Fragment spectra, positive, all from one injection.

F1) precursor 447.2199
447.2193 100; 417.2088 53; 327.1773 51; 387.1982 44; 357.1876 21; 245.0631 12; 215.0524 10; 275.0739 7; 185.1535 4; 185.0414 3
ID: Neutral losses: CH2O to 417.2088, C2H4O2 to 387.1982. Ranked ion formulas (unconfirmed): C25H35O5S+ (89% of fragment height); C19H36NaO10+ (90% of fragment height). Eluted at 9.6 min.

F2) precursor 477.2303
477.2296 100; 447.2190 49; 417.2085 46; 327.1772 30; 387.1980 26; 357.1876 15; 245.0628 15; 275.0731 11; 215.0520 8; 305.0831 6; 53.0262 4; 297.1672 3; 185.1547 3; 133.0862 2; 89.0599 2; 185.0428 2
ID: Neutral losses: CH2O to 447.2190, C2H4O2 to 417.2085. Ion formula probably C20H38NaO11+. Confidence 0.66. Eluted at 11.0 min.

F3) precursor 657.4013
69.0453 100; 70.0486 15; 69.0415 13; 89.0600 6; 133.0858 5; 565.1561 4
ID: No annotation. Eluted at 10.5 min.

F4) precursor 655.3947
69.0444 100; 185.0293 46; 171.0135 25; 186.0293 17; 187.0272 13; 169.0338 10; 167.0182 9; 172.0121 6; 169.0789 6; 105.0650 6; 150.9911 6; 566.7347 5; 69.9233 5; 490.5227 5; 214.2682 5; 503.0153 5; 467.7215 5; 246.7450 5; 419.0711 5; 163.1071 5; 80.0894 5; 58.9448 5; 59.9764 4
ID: No annotation. Eluted at 11.1 min.

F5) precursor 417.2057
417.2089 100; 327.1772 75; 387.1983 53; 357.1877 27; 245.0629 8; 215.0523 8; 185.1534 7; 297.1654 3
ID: Ranked ion formulas (unconfirmed): C24H33O4S+ (97% of fragment height). Eluted at 9.7 min.

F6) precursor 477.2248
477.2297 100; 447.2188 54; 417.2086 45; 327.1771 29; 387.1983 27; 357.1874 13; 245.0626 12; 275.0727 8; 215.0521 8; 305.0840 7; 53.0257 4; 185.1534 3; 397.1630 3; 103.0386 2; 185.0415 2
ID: Peaks explained: 447.2188 C19H36NaO10+, 275.0727 C9H16NaO8+, 245.0626 C8H14NaO7+, 215.0521 C7H12NaO6+. Ion formula probably C20H38NaO11+. Confidence 0.66. Eluted at 9.6 min.

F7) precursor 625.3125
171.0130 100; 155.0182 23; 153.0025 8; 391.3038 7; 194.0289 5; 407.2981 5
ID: [M+K]+ of C34H50O8; best candidate, uncertain: Cc1cc(CCC(=O)OCCOCCOCCOC(=O)CCc2cc(C)c(O)c(C(C)(C)C)c2)cc(C(C)(C)C)c1O. Another ion of the same compound would help confirm this. Confidence 0.61. Eluted at 10.9 min.

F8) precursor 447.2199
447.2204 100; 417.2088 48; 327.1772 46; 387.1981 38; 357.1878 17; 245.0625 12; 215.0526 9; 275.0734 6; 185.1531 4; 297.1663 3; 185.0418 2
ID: Neutral losses: CH2O to 417.2088, C2H4O2 to 387.1981. Ranked ion formulas (unconfirmed): C25H35O5S+ (88% of fragment height). Eluted at 11.0 min.

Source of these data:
Mass spectrometer: LTQ Orbitrap Elite
Study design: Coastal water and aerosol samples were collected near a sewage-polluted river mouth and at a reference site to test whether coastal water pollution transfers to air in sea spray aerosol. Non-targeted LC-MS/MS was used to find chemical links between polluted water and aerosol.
Run type: pooled QC
Dataset: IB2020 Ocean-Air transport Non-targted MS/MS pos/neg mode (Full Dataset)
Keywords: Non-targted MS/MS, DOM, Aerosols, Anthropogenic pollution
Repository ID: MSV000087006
